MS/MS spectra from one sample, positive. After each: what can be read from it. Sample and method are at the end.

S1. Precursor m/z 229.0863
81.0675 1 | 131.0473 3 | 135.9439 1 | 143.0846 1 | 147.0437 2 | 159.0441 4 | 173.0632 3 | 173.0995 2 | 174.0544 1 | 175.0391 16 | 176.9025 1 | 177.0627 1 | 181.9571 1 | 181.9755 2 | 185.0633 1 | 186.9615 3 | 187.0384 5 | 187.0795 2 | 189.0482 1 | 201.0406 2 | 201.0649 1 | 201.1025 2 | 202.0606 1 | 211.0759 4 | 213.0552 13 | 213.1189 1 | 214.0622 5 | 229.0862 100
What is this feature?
C14H13O3+; most likely C14H12O3 as [M+H]+. No structure assigned. A better scan would help confirm this. RT 10.0 min.
Peak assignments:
  143.0846 C11H11+ loss of C3H2O3
  147.0437 C9H7O2+ loss of C5H6O
  159.0441 C10H7O2+ loss of C4H6O
  175.0391 C10H7O3+ loss of C4H6
  187.0384 C11H7O3+ loss of C3H6
  211.0759 C14H11O2+ loss of H2O
  213.0552 C13H9O3+ loss of CH4
  229.0862 precursor
Candidates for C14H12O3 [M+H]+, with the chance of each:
  Seselin, CC1(C)C=Cc2c(ccc3ccc(=O)oc23)O1: 0.08
  angenomalin, C=C(C)C1Cc2c(ccc3ccc(=O)oc23)O1: 0.07
  other: 0.85

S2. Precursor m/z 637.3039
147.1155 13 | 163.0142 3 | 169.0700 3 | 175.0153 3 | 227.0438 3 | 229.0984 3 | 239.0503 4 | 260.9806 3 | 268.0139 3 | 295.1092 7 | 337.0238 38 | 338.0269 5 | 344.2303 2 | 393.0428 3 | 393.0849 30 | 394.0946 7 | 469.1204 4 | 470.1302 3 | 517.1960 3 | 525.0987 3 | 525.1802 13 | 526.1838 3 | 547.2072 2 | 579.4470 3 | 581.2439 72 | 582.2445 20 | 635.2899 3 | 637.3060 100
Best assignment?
Tentative composition C33H51O8P2+. RT 10.0 min.
Peak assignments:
  147.1155 C11H15+
  163.0142 C5H8O4P+
  175.0153 C6H8O4P+
  393.0849 C15H23O8P2+
  469.1204 C21H27O8P2+
  525.1802 C25H35O8P2+
  581.2439 C29H43O8P2+ loss of C4H8
  637.3060 precursor
Candidates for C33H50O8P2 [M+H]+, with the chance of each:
  CC(C)(C)c1ccc(OP2(=O)OCC3(CO2)COP(=O)(Oc2ccc(C(C)(C)C)cc2C(C)(C)C)OC3)c(C(C)(C)C)c1: 0.47
  other: 0.53

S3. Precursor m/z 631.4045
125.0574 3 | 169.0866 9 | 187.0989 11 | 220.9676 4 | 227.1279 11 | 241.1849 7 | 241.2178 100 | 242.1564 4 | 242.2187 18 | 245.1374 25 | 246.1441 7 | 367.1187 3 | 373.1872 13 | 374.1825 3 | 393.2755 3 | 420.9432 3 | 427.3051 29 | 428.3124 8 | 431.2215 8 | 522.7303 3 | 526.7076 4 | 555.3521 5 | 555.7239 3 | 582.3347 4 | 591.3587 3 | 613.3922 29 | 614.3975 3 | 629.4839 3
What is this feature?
C33H59O11+; most likely C33H58O11 as [M+H]+. No structure assigned. This ion alone may not settle the call. RT 10.0 min.
Peak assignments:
  169.0866 C9H13O3+
  227.1279 C12H19O4+
  241.2178 C15H29O2+
  245.1374 C12H21O5+
  373.1872 C18H29O8+
  427.3051 C24H43O6+
  555.3521 C30H51O9+ loss of C3H8O2
  613.3922 C33H57O10+ loss of H2O

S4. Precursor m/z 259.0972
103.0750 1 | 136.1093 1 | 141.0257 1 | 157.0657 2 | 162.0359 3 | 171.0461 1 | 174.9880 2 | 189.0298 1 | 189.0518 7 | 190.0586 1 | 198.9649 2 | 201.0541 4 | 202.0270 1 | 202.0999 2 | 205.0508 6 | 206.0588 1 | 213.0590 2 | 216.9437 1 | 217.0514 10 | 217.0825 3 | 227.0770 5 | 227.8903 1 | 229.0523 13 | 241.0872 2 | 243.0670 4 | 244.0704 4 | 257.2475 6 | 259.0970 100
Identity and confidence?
Ion formula C15H15O4+; adduct and structure open. RT 10.1 min.

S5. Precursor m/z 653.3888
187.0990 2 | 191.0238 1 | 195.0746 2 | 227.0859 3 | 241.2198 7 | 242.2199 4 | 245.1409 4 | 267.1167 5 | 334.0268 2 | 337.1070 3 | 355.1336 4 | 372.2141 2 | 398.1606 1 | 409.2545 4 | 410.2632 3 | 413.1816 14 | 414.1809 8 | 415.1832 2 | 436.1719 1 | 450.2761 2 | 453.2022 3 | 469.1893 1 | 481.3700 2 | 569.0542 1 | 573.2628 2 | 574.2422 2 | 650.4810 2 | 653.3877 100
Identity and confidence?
Tentative composition C33H58NaO11+. A better scan would help confirm this. RT 10.1 min.

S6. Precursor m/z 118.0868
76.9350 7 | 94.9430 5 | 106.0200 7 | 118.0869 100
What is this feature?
Tentative composition C5H12NO2+. A better scan would help confirm this. RT 10.1 min.

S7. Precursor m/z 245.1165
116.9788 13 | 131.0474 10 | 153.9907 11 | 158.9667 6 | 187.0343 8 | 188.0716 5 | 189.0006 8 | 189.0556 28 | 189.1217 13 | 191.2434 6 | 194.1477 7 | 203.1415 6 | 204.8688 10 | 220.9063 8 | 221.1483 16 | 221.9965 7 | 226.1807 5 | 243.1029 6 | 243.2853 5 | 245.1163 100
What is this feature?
Tentatively Osthole, COc1ccc2ccc(=O)oc2c1CC=C(C)C or a related isomer (C15H16O3, [M+H]+). RT 10.1 min.

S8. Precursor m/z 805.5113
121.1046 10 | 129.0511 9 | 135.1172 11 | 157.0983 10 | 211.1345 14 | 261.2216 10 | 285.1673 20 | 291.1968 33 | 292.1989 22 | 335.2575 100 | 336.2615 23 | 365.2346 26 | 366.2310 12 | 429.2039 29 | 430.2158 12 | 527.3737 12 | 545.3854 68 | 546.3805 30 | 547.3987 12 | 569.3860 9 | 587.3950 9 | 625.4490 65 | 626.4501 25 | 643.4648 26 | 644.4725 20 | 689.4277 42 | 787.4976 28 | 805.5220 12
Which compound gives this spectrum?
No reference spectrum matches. No confident formula. Mass differences fit H2O to 787.4976, C6H12O6 to 625.4490. Low-mass fragments fit 135.1172 C10H15+. RT 10.2 min.

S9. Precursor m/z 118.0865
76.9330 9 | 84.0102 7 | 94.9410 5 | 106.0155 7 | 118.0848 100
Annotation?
Tentative composition C5H12NO2+. RT 10.2 min.

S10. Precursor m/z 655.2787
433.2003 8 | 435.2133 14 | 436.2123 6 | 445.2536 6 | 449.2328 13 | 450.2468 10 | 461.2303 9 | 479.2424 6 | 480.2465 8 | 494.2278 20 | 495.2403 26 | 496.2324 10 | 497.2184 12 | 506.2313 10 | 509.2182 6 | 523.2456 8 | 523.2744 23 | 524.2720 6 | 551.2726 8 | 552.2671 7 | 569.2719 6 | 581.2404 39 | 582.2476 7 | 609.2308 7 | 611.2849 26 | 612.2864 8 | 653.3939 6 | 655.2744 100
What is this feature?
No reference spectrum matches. No confident formula. Mass differences fit CO2 to 611.2849, C6H10O4 to 509.2182, C6H8O6 to 479.2424. RT 10.2 min.

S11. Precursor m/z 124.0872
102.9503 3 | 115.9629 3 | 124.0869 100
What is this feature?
Tentative composition C6H10N3+. A better scan would help confirm this. RT 10.3 min.

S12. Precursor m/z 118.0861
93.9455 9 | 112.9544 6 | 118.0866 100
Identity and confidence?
Tentative composition C5H12NO2+. RT 10.3 min.

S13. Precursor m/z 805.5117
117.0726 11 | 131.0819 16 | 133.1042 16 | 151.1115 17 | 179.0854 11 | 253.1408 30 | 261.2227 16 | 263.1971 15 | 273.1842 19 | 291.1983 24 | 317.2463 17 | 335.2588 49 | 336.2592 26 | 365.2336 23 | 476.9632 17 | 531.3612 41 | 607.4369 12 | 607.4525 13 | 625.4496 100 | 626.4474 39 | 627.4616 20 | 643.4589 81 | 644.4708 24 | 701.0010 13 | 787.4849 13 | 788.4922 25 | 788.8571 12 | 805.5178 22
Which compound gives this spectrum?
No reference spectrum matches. No confident formula. Mass differences fit C6H10O5 to 643.4589, C6H12O6 to 625.4496. RT 10.3 min.

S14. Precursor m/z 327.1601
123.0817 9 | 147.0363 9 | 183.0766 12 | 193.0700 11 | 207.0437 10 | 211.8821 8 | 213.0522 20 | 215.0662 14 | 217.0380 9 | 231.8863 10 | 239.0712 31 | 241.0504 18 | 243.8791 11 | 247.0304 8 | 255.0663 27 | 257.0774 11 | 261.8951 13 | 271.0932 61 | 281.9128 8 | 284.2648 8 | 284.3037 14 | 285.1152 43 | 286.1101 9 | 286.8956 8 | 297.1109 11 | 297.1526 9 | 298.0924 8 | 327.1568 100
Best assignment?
Tentative composition C20H23O4+. Much of the strong signal is not assigned to this ion. RT 10.3 min.

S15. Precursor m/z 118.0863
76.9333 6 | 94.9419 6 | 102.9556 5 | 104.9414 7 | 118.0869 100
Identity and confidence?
Tentative composition C5H12NO2+. RT 10.3 min.

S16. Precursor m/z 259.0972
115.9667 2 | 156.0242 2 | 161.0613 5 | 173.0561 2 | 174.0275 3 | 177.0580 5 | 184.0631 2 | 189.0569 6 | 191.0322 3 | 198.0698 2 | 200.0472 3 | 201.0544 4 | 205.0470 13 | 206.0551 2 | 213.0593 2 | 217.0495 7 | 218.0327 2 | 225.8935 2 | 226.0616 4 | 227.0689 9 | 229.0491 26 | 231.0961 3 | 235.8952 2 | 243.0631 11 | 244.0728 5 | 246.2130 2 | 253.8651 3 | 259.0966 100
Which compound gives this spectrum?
C15H15O4+; most likely C15H14O4 as [M+H]+. No structure assigned. RT 10.3 min.
Peak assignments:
  191.0322 C10H7O4+ loss of C5H8
  201.0544 C12H9O3+ loss of C3H6O
  217.0495 C12H9O4+ loss of C3H6
  227.0689 C14H11O3+ loss of CH4O
  229.0491 C13H9O4+ loss of C2H6
  243.0631 C14H11O4+ loss of CH4
  259.0966 precursor

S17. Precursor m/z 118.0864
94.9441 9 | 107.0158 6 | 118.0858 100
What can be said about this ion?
Tentative composition C5H12NO2+. RT 10.4 min.

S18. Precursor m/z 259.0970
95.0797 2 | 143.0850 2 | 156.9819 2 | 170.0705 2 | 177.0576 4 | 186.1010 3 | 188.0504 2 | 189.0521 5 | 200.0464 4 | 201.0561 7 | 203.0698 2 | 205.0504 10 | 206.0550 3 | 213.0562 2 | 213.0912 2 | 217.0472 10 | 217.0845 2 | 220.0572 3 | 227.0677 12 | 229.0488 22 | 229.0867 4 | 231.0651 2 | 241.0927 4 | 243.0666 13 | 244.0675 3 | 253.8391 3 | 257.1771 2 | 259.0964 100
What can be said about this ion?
Ion formula C15H15O4+; adduct and structure open. A better scan would help confirm this. RT 10.4 min.
Peak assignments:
  143.0850 C11H11+
  201.0561 C12H9O3+ loss of C3H6O
  203.0698 C12H11O3+ loss of C3H4O
  205.0504 C11H9O4+ loss of C4H6
  213.0562 C13H9O3+ loss of C2H6O
  213.0912 C14H13O2+ loss of CH2O2
  217.0845 C13H13O3+ loss of C2H2O
  229.0488 C13H9O4+ loss of C2H6
  229.0867 C14H13O3+ loss of CH2O
  231.0651 C13H11O4+ loss of C2H4
  243.0666 C14H11O4+ loss of CH4
  259.0964 precursor

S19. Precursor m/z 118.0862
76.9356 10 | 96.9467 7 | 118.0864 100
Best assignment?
Ion formula C5H12NO2+; adduct and structure open. A better scan would help confirm this. RT 10.4 min.

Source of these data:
Sample origin: Citrus sinensis
Mass spectrometer: maXis 4G
Preparation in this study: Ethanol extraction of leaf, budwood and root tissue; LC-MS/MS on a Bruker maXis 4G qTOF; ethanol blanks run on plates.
Strain: Valencia scion
Setting: orchard grove
Genotype: rootstock Swingle
Health: Sick
Material: Leaf
Disease rating: 4
Extract: ethanol
Project: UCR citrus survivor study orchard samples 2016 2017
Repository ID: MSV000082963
